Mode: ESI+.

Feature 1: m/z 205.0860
57.0704 13 C4H9+ (C8H4O3 lost)
65.0389 3
72.9373 9
113.9638 29
119.0855 2
121.0285 10 C7H5O2+ (C5H8O lost)
121.0398 2
131.0856 9 C10H11+ (C2H2O3 lost)
131.9742 10
143.0853 2
145.1010 7
149.0235 100 C8H5O3+ (C4H8 lost)
154.9901 6
173.1325 15
Call: [M+H-H2O]+ of C12H14O4, probably Monobutyl phthalate, CCCCOC(=O)c1ccccc1C(=O)O. Class: Benzene and substituted derivatives. Estimated probability 0.72. tR 18.7 min.
Chance of each structure for C12H14O4 [M+H-H2O]+: Monobutyl phthalate, CCCCOC(=O)c1ccccc1C(=O)O, p=0.72; something else, p=0.28

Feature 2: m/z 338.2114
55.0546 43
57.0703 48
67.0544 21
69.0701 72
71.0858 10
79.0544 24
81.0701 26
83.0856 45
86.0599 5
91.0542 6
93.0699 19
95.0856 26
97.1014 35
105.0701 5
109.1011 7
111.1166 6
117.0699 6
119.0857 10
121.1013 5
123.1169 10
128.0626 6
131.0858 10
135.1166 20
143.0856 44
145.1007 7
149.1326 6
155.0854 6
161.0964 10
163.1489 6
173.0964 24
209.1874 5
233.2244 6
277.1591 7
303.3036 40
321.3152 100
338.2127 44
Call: Low-mass fragments fit 163.1489 C12H19+, 155.0854 C12H11+, 149.1326 C11H17+, 143.0856 C11H11+, 135.1166 C10H15+, 131.0858 C10H11+, 123.1169 C9H15+, 121.1013 C9H13+, 119.0857 C9H11+, 117.0699 C9H9+, 111.1166 C8H15+, 109.1011 C8H13+, 105.0701 C8H9+, 97.1014 C7H13+, 95.0856 C7H11+, 93.0699 C7H9+, 91.0542 C7H7+, 86.0599 C4H8NO+, 83.0856 C6H11+, 81.0701 C6H9+, 79.0544 C6H7+, 71.0858 C5H11+, 69.0701 C5H9+, 67.0544 C5H7+, 57.0703 C4H9+, 55.0546 C4H7+. tR 18.5 min.

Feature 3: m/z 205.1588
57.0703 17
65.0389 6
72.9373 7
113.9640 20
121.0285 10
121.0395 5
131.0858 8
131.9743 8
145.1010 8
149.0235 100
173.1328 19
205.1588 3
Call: Composition C14H21O+; not identified further. A better scan would help confirm this. Some main peaks are unassigned, so the spectrum may be mixed. tR 18.7 min.

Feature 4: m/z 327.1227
69.0968 3
86.8648 4
162.8631 4
311.0915 20 C18H15O5+ (CH4 lost)
312.0993 15 C18H16O5+•
327.1225 100 C19H19O5+ precursor
Call: Likely formula C19H18O5 ([M+H]+, ion C19H19O5+). Class: Flavonoids. Estimated probability 0.79. tR 18.9 min.
Chance of each structure for C19H18O5 [M+H]+: 3-(3,4-dimethoxyphenyl)-7-methoxy-2-methylchromen-4-one, COc1ccc2c(=O)c(-c3ccc(OC)c(OC)c3)c(C)oc2c1, p=0.11; 2-(3,4-dimethoxyphenyl)-6-ethyl-3-hydroxychromen-4-one, CCc1ccc2oc(-c3ccc(OC)c(OC)c3)c(O)c(=O)c2c1, p=0.06; 2-(3,4-dimethoxyphenyl)-3-hydroxy-5,7-dimethylchromen-4-one, COc1ccc(-c2oc3cc(C)cc(C)c3c(=O)c2O)cc1OC, p=0.04; something else, p=0.79

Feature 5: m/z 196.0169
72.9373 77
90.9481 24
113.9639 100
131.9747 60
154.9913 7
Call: Likely inorganic or metal-containing ion. Estimated probability 0.80. tR 18.6 min.

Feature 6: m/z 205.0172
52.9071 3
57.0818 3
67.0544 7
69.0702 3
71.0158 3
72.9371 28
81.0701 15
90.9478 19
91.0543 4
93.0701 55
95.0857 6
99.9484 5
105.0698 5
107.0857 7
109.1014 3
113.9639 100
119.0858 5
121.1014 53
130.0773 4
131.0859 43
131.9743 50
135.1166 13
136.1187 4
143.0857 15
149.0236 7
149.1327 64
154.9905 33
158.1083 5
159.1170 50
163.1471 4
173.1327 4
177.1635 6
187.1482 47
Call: Likely iron adduct ion: FeC7H9N4+. A better scan would help confirm this. Estimated probability 0.70. tR 18.9 min.

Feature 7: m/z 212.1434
92.0496 5 C6H6N+ (C9H12 lost)
93.0575 4 C6H7N+•
109.9872 1
120.0809 28 C8H10N+ (C7H8 lost)
135.1040 5 C9H13N+•
138.9167 1
151.8613 1
169.0891 3 C12H11N+•
170.0965 10 C12H12N+ (C3H6 lost)
212.1436 100 C15H18N+ precursor
Call: [M+H]+ of C15H17N; best candidate, uncertain: N-phenyl-4-propan-2-ylaniline, CC(C)c1ccc(Nc2ccccc2)cc1. Class: Benzene and substituted derivatives. Estimated probability 0.69. tR 18.6 min.
Chance of each structure for C15H17N [M+H]+: N-phenyl-4-propan-2-ylaniline, CC(C)c1ccc(Nc2ccccc2)cc1, p=0.69; something else, p=0.31

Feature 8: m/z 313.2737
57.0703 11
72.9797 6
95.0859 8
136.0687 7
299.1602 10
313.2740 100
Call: Composition C19H37O3+; not identified further. tR 18.6 min.

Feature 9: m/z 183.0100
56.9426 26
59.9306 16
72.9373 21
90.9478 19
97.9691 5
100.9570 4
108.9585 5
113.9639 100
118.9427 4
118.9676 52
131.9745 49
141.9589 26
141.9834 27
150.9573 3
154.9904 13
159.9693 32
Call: Likely inorganic or metal-containing ion. Estimated probability 0.80. tR 18.5 min.

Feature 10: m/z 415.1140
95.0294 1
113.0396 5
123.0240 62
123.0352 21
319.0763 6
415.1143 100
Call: Likely formula C26H16F2O3 ([M+H]+, ion C26H17F2O3+). Class: Benzene and substituted derivatives. Estimated probability 0.81. tR 18.8 min.
Chance of each structure for C26H16F2O3 [M+H]+: O=C(c1ccc(F)cc1)c1ccc(Oc2ccc(C(=O)c3ccc(F)cc3)cc2)cc1, p=0.49; O=C(c1ccc(Oc2ccc(C(=O)c3cccc(F)c3)cc2)cc1)c1cccc(F)c1, p=0.05; something else, p=0.46

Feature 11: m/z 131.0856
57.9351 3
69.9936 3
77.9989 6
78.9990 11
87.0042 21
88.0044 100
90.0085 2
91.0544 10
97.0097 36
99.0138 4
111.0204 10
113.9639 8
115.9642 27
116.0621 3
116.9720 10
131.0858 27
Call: Ion formula probably C10H11+. Some main peaks are unassigned, so the spectrum may be mixed. tR 18.5 min.

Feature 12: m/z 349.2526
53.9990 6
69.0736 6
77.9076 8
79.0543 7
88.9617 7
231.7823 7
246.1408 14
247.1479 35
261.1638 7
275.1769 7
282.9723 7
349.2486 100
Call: Ranked ion formulas (unconfirmed): C25H33O+ 0.78. If C25H33O+: peaks explained: 261.1638 C20H21+, 247.1479 C19H19+, 79.0543 C6H7+. tR 18.8 min.

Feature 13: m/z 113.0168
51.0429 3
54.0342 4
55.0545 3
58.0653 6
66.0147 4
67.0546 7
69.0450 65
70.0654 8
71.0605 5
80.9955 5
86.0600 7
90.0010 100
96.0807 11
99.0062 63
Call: Not annotated. tR 18.5 min.

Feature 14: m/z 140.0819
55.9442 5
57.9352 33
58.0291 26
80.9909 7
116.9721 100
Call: Composition C6H10N3O+; not identified further. A better scan would help confirm this. Some main peaks are unassigned, so the spectrum may be mixed. tR 18.9 min.

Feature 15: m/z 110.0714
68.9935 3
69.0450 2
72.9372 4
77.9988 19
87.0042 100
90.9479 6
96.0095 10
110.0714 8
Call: Ion formula probably C5H8N3+. A better scan would help confirm this. Some main peaks are unassigned, so the spectrum may be mixed. tR 18.7 min.

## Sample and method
Organism: Camellia sinensis
Mass spectrometer: Thermo Q-Exactive Focus
Treatment: Kangzhuan brick tea
Material: dark tea leaves
Time: 1 years storage
Factory: Sichuan Ya 'an Tea Factory Co. Ltd
Data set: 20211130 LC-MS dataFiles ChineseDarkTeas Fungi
Keywords: Chinese dark teas, fungi
Repository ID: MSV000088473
